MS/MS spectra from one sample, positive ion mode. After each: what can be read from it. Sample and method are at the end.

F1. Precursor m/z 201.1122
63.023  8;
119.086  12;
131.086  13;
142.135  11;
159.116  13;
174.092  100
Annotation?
Ion formula C10H17O4+; adduct and structure open. Possibly formed in the source. Much of the strong signal is not assigned to this ion. It comes off at 179 s.

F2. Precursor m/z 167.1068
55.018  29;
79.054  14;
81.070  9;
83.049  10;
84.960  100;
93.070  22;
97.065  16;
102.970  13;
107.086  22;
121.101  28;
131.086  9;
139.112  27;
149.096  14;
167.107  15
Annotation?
Assigned ions: 139.112 C9H15O+, 121.101 C9H13+, 107.086 C8H11+, 97.065 C6H9O+, 93.070 C7H9+, 55.018 C3H3O+. Ion formula C10H15O2+; adduct and structure open. It comes off at 183 s.

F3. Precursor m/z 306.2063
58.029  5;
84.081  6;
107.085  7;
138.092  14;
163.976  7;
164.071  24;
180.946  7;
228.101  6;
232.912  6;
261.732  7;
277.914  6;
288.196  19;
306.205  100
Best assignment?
C18H28NO3+; most likely C18H27NO3 as [M+H]+. No structure assigned. It comes off at 181 s.

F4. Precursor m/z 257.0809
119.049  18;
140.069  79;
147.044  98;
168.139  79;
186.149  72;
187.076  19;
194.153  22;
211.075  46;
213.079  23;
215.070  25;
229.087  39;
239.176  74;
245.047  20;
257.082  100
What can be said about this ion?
Peaks explained: 229.087 C14H13O3+, 215.070 C13H11O3+, 211.075 C14H11O2+, 187.076 C12H11O2+, 147.044 C9H7O2+, 119.049 C8H7O+. Ion formula C15H13O4+; adduct and structure open. It comes off at 178 s.

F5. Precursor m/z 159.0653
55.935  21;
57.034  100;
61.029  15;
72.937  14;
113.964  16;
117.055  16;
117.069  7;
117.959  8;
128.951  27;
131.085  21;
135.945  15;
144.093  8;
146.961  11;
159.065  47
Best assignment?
Tentative composition C7H11O4+. Possibly formed in the source. It comes off at 175 s.

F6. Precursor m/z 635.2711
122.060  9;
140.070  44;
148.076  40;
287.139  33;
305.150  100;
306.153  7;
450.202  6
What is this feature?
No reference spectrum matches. Tentative formulas, best first: C33H39N4O9+ (79% of fragment height). By mass alone: 140.070 C7H10NO2+, 122.060 C7H8NO+. It comes off at 183 s.

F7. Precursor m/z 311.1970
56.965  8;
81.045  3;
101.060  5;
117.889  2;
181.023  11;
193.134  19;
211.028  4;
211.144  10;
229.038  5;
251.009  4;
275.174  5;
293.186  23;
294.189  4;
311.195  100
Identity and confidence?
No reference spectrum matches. Formula: undetermined. Mass differences fit H2O to 293.186. By mass alone: 101.060 C5H9O2+, 81.045 C4H5N2+. It comes off at 177 s.

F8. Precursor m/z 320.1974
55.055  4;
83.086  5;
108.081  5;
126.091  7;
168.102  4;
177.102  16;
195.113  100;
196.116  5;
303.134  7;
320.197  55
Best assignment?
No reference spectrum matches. Tentative formulas, best first: C17H26N3O3+ (79% of fragment height). Top candidate: [M+H]+ of C17H25N3O3. By mass alone: 126.091 C7H12NO+, 108.081 C7H10N+, 83.086 C6H11+. It comes off at 181 s.

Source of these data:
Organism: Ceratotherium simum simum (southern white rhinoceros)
MS platform: Q Exactive
Study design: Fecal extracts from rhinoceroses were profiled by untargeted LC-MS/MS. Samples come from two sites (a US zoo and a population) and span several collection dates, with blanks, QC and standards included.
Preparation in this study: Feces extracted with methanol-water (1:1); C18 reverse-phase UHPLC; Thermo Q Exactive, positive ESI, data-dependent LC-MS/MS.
This injection: latitude and longitude as deposited: 32.88 N, 117.23 W; health: healthy; sex: female; setting: zoo; method: C18 reverse phase, positive ESI, Q Exactive; extract: methanol-water (1:1); material: feces
Study: SD Zoo - Rhino fecal samples 2019
